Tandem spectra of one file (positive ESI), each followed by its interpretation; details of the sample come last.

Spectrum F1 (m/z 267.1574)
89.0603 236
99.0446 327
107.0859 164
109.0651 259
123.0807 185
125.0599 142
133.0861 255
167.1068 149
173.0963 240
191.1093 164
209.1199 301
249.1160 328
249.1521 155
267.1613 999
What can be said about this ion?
By mass alone: 109.0651 C7H9O+, 99.0446 C5H7O2+, 89.0603 C4H9O2+. No confident formula. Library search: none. RT = 126 s

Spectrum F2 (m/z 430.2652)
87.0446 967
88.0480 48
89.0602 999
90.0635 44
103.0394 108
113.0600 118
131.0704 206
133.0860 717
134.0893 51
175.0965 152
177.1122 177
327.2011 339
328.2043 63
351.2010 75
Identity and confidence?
C18H40NO10+; most likely C18H36O10 as [M+NH4]+. No structure assigned. RT = 142 s.
Assigned peaks: 351.2010: C16H31O8+ loss of C2H9NO2 | 327.2011: C14H31O8+ | 177.1122: C8H17O4+ | 175.0965: C8H15O4+ | 131.0704: C6H11O3+ | 113.0600: C6H9O2+ | 103.0394: C4H7O3+ | 89.0602: C4H9O2+ | 87.0446: C4H7O2+

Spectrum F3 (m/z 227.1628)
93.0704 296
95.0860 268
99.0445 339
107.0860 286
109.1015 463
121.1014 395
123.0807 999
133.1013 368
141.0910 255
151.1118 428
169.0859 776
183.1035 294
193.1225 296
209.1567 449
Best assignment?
C13H23O3+; most likely C13H22O3 as [M+H]+. No structure assigned. A better scan would help confirm this. RT = 139 s.
Assigned peaks: 193.1225: C12H17O2+ loss of CH6O | 169.0859: C9H13O3+ loss of C4H10 | 151.1118: C10H15O+ loss of C3H8O2 | 141.0910: C8H13O2+ loss of C5H10O | 123.0807: C8H11O+ | 121.1014: C9H13+ | 109.1015: C8H13+ | 107.0860: C8H11+ | 99.0445: C5H7O2+ | 95.0860: C7H11+ | 93.0704: C7H9+

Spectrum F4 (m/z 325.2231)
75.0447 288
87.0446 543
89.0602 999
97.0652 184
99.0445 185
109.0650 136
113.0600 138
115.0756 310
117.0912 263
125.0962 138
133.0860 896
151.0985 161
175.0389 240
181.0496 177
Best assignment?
C15H33O7+; most likely C15H32O7 as [M+H]+. No structure assigned. RT = 148 s.
Assigned peaks: 125.0962: C8H13O+ | 117.0912: C6H13O2+ | 115.0756: C6H11O2+ | 113.0600: C6H9O2+ | 109.0650: C7H9O+ | 99.0445: C5H7O2+ | 97.0652: C6H9O+ | 89.0602: C4H9O2+ | 87.0446: C4H7O2+ | 75.0447: C3H7O2+

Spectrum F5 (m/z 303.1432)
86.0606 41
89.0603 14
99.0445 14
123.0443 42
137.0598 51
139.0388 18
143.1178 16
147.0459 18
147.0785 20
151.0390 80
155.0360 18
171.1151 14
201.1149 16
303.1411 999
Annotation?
By mass alone: 123.0443 C7H7O2+, 99.0445 C5H7O2+, 89.0603 C4H9O2+, 86.0606 C4H8NO+. No confident formula. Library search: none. RT = 113 s

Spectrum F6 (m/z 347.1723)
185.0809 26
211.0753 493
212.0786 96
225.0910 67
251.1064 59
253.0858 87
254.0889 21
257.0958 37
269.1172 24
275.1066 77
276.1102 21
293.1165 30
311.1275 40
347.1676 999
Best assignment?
Ranked ion formulas (unconfirmed): C17H23N4O4+, score 0.10. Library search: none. RT = 118 s

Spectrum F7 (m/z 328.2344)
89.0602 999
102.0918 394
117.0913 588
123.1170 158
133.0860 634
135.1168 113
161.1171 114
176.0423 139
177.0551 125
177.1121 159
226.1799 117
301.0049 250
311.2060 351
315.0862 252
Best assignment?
By mass alone: 135.1168 C10H15+, 123.1170 C9H15+, 102.0918 C5H12NO+, 89.0602 C4H9O2+. No confident formula. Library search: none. RT = 139 s

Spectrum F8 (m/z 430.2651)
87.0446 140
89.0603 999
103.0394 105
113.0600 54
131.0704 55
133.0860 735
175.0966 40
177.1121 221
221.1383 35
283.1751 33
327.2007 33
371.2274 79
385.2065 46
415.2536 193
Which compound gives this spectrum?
C18H40NO10+; most likely C18H36O10 as [M+NH4]+. No structure assigned. RT = 126 s.
Assigned peaks: 385.2065: C16H33O10+ loss of C2H7N | 371.2274: C16H35O9+ loss of C2H5NO | 177.1121: C8H17O4+ | 175.0966: C8H15O4+ | 131.0704: C6H11O3+ | 113.0600: C6H9O2+ | 103.0394: C4H7O3+ | 89.0603: C4H9O2+ | 87.0446: C4H7O2+

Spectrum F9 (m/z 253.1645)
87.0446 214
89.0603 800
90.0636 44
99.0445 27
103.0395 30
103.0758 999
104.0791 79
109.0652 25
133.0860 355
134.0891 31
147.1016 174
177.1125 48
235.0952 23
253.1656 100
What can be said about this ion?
[M+H]+ of C11H24O6, probably 2,5,8,11,14-Pentaoxahexadecan-16-ol, COCCOCCOCCOCCOCCO. Class: Organooxygen compounds. RT = 107 s.
Assigned peaks: 253.1656: precursor | 177.1125: C8H17O4+ loss of C3H8O2 | 147.1016: C7H15O3+ (piece *CCOCCOCCOC) | 103.0758: C5H11O2+ (piece *CCOCCOC) | 89.0603: C4H9O2+ | 87.0446: C4H7O2+
Structure candidates for C11H24O6 [M+H]+, most likely first: 0.83 2,5,8,11,14-Pentaoxahexadecan-16-ol, COCCOCCOCCOCCOCCO | 0.17 other

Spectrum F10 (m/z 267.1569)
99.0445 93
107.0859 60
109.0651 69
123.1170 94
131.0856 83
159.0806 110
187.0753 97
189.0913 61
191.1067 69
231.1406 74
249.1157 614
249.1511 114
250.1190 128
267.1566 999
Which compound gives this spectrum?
Ion formula probably C13H24NaO4+. A better scan would help confirm this. RT = 138 s

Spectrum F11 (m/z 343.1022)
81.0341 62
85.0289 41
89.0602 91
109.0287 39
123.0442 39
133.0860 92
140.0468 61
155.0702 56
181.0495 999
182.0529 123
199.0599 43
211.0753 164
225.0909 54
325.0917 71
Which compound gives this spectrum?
[M+H-H2O]+ of C15H20O10; a weak lead is COc1cc(C(=O)OCC2OC(O)C(O)C(O)C2O)cc(OC)c1O or something close to it. RT = 143 s.
Assigned peaks: 325.0917: C15H17O8+ loss of H2O | 211.0753: C14H11O2+ | 199.0599: C9H11O5+ | 181.0495: C9H9O4+ | 155.0702: C8H11O3+ | 89.0602: C4H9O2+ | 85.0289: C4H5O2+ | 81.0341: C5H5O+
Structure candidates for C15H20O10 [M+H-H2O]+, most likely first: 0.38 COc1cc(C(=O)OCC2OC(O)C(O)C(O)C2O)cc(OC)c1O | 0.06 Benzoic acid + 1O, 2MeO, O-Hex, COc1cc(C(=O)OC2OC(CO)C(O)C(O)C2O)cc(OC)c1O | 0.56 other

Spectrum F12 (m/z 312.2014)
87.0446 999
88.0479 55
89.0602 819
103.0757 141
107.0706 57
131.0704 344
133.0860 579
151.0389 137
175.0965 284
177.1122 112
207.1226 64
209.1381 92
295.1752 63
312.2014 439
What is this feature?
C13H30NO7+; most likely C13H26O7 as [M+NH4]+. No structure assigned. RT = 127 s.
Assigned peaks: 312.2014: precursor | 295.1752: C13H27O7+ loss of NH3 | 209.1381: C9H21O5+ | 207.1226: C9H19O5+ | 177.1122: C8H17O4+ | 151.0389: C8H7O3+ | 131.0704: C6H11O3+ | 107.0706: C4H11O3+ | 103.0757: C5H11O2+ | 89.0602: C4H9O2+ | 87.0446: C4H7O2+
Structure candidates for C13H26O7 [M+NH4]+, most likely first: 0.29 COCCOCCOCCOCCOCCC(=O)OC | 0.04 OCCOCCOCCOCCOCCOCC1CO1 | 0.04 COCCOCCOCCOCCOCCOCC=O | 0.63 other

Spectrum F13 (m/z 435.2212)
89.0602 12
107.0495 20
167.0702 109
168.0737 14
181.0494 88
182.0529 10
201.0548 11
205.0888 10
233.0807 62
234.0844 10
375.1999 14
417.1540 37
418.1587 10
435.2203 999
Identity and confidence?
C18H36NaO10+; most likely C18H36O10 as [M+Na]+. No structure assigned. This ion alone may not settle the call. RT = 148 s.
Assigned peaks: 435.2203: precursor | 375.1999: C16H32NaO8+ loss of C2H4O2 | 233.0807: C13H13O4+ | 201.0548: C12H9O3+ | 181.0494: C9H9O4+ | 167.0702: C9H11O3+ | 107.0495: C7H7O+ | 89.0602: C4H9O2+

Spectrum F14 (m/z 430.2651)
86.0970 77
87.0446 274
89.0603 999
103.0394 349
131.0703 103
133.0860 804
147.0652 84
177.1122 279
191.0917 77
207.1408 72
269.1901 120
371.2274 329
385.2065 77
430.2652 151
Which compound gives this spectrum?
C18H40NO10+; most likely C18H36O10 as [M+NH4]+. No structure assigned. RT = 120 s.
Assigned peaks: 430.2652: precursor | 385.2065: C16H33O10+ loss of C2H7N | 371.2274: C16H35O9+ loss of C2H5NO | 191.0917: C8H15O5+ | 177.1122: C8H17O4+ | 147.0652: C6H11O4+ | 131.0703: C6H11O3+ | 103.0394: C4H7O3+ | 89.0603: C4H9O2+ | 87.0446: C4H7O2+

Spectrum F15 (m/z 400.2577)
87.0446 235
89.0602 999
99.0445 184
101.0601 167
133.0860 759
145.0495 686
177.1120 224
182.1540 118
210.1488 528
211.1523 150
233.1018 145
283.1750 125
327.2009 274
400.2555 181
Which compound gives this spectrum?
By mass alone: 101.0601 C5H9O2+, 99.0445 C5H7O2+, 89.0602 C4H9O2+, 87.0446 C4H7O2+. No confident formula. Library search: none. RT = 132 s

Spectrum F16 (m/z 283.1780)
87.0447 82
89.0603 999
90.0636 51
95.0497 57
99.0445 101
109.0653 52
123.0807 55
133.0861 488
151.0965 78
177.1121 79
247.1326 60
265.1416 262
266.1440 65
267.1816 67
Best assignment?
By mass alone: 123.0807 C8H11O+, 109.0653 C7H9O+, 95.0497 C6H7O+, 89.0603 C4H9O2+. No confident formula. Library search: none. RT = 122 s

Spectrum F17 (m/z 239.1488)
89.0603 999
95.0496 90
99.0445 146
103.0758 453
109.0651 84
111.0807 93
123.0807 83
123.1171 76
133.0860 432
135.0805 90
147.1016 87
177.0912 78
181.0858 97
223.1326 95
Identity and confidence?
C10H23O6+; most likely C10H22O6 as [M+H]+. No structure assigned. RT = 123 s.
Assigned peaks: 147.1016: C7H15O3+ loss of C3H8O3 | 135.0805: C9H11O+ | 123.1171: C9H15+ | 123.0807: C8H11O+ | 111.0807: C7H11O+ | 109.0651: C7H9O+ | 103.0758: C5H11O2+ | 99.0445: C5H7O2+ | 95.0496: C6H7O+ | 89.0603: C4H9O2+
Structure candidates for C10H22O6 [M+H]+, most likely first: 0.42 pentaethylene glycol, OCCOCCOCCOCCOCCO | 0.58 other

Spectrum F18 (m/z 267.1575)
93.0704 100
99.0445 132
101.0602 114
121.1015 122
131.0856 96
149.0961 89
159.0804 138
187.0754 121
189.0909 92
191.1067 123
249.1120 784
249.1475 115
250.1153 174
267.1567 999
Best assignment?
Ion formula probably C13H24NaO4+. A better scan would help confirm this. RT = 144 s

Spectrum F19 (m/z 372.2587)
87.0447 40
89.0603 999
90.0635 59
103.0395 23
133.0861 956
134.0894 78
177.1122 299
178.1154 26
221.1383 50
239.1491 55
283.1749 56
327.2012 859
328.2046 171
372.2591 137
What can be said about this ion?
C16H38NO8+; most likely C16H34O8 as [M+NH4]+. No structure assigned. Class: Organooxygen compounds. RT = 110 s.
Assigned peaks: 372.2591: precursor | 327.2012: C14H31O8+ loss of C2H7N | 283.1749: C12H27O7+ loss of C4H11NO | 239.1491: C10H23O6+ | 177.1122: C8H17O4+ | 89.0603: C4H9O2+
Structure candidates for C16H34O8 [M+NH4]+, most likely first: 0.30 CCOCCOCCOCCOCCOCCOCCOCCO | 0.05 CCC(O)COCCOCCOCCOCCOCCOCCO | 0.65 other

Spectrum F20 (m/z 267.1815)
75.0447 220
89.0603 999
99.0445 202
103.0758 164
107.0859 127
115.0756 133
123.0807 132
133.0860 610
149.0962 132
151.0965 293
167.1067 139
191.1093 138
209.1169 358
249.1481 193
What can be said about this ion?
C12H27O6+; most likely C12H26O6 as [M+H]+. No structure assigned. RT = 122 s.
Assigned peaks: 167.1067: C10H15O2+ | 151.0965: C6H15O4+ | 149.0962: C10H13O+ | 123.0807: C8H11O+ | 115.0756: C6H11O2+ | 107.0859: C8H11+ | 103.0758: C5H11O2+ | 99.0445: C5H7O2+ | 89.0603: C4H9O2+ | 75.0447: C3H7O2+

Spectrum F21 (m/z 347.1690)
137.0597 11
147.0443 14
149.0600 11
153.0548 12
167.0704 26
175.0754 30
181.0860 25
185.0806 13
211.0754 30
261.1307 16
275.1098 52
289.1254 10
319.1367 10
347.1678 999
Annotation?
C14H28NaO8+; most likely C14H28O8 as [M+Na]+. No structure assigned. This ion alone may not settle the call. RT = 125 s.
Assigned peaks: 347.1678: precursor | 319.1367: C12H24NaO8+ loss of C2H4 | 289.1254: C11H22NaO7+ loss of C3H6O | 275.1098: C10H20NaO7+ loss of C4H8O | 261.1307: C10H22NaO6+ loss of C4H6O2 | 185.0806: C9H13O4+ | 181.0860: C10H13O3+ | 175.0754: C11H11O2+ | 167.0704: C9H11O3+ | 153.0548: C8H9O3+ | 149.0600: C9H9O2+ | 147.0443: C9H7O2+ | 137.0597: C8H9O2+

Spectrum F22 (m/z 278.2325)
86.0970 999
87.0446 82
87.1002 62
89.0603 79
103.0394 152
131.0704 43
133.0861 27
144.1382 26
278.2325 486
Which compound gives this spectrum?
Ion formula probably C14H32NO4+. RT = 118 s.
Assigned peaks: 278.2325: precursor | 131.0704: C6H11O3+ | 103.0394: C4H7O3+ | 87.0446: C4H7O2+ | 86.0970: C5H12N+

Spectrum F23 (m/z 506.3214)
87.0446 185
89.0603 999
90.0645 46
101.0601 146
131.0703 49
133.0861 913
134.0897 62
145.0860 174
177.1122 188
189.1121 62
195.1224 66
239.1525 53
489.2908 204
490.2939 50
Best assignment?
By mass alone: 101.0601 C5H9O2+, 89.0603 C4H9O2+, 87.0446 C4H7O2+. Ranked ion formulas (unconfirmed): C27H44N3O6+, score 0.14. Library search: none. RT = 129 s

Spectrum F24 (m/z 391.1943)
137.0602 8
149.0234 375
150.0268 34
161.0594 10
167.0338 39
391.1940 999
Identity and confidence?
C16H32NaO9+; most likely C16H32O9 as [M+Na]+. No structure assigned. This ion alone may not settle the call. RT = 128 s.
Assigned peaks: 391.1940: precursor | 167.0338: C8H7O4+ | 149.0234: C8H5O3+

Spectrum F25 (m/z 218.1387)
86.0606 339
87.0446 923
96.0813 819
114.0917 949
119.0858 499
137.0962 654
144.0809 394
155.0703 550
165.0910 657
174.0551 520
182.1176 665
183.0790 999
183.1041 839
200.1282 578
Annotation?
Ion formula probably C10H20NO4+. RT = 106 s.
Assigned peaks: 200.1282: C10H18NO3+ loss of H2O | 182.1176: C10H16NO2+ loss of 2 H2O | 165.0910: C10H13O2+ loss of 2 H2O + NH3 | 155.0703: C8H11O3+ loss of C2H9NO | 137.0962: C9H13O+ loss of CH7NO3 | 119.0858: C9H11+ loss of CH9NO4 | 114.0917: C6H12NO+ | 96.0813: C6H10N+ | 87.0446: C4H7O2+ | 86.0606: C4H8NO+

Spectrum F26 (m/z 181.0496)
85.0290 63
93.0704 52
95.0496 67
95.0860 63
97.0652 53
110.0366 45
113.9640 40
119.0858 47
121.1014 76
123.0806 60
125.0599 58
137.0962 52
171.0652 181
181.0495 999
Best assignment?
The ion is C9H9O4+. Possibly formed in the source. RT = 158 s

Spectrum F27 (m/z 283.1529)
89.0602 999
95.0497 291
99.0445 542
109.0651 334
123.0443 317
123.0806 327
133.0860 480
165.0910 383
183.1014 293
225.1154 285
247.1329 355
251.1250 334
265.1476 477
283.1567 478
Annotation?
Ion formula probably C15H23O5+. A better scan would help confirm this. RT = 145 s.
Assigned peaks: 283.1567: precursor | 247.1329: C15H19O3+ loss of 2 H2O | 183.1014: C10H15O3+ | 165.0910: C10H13O2+ | 123.0806: C8H11O+ | 123.0443: C7H7O2+ | 109.0651: C7H9O+ | 99.0445: C5H7O2+ | 95.0497: C6H7O+ | 89.0602: C4H9O2+

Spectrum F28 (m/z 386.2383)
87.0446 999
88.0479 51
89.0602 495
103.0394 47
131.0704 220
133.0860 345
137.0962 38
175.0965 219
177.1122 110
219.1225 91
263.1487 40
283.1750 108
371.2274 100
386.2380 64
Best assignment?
C16H36NO9+; most likely C16H32O9 as [M+NH4]+. No structure assigned. RT = 127 s.
Assigned peaks: 386.2380: precursor | 283.1750: C12H27O7+ | 177.1122: C8H17O4+ | 175.0965: C8H15O4+ | 131.0704: C6H11O3+ | 103.0394: C4H7O3+ | 89.0602: C4H9O2+ | 87.0446: C4H7O2+
Structure candidates for C16H32O9 [M+NH4]+, most likely first: 0.13 COC(=O)CCOCCOCCOCCOCCOCCOCCO | 0.87 other

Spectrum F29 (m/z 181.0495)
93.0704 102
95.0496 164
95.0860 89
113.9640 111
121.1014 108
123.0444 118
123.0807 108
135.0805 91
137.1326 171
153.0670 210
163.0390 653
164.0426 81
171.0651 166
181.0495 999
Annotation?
The ion is C9H9O4+. Possibly formed in the source. RT = 145 s

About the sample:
Source given for the study: environmental samples
Acquired on: Q Exactive
Preparation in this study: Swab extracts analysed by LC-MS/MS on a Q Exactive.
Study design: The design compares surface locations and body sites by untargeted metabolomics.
Area: back
Material: car surface swab
Project: MS Human habitat Group 3
MassIVE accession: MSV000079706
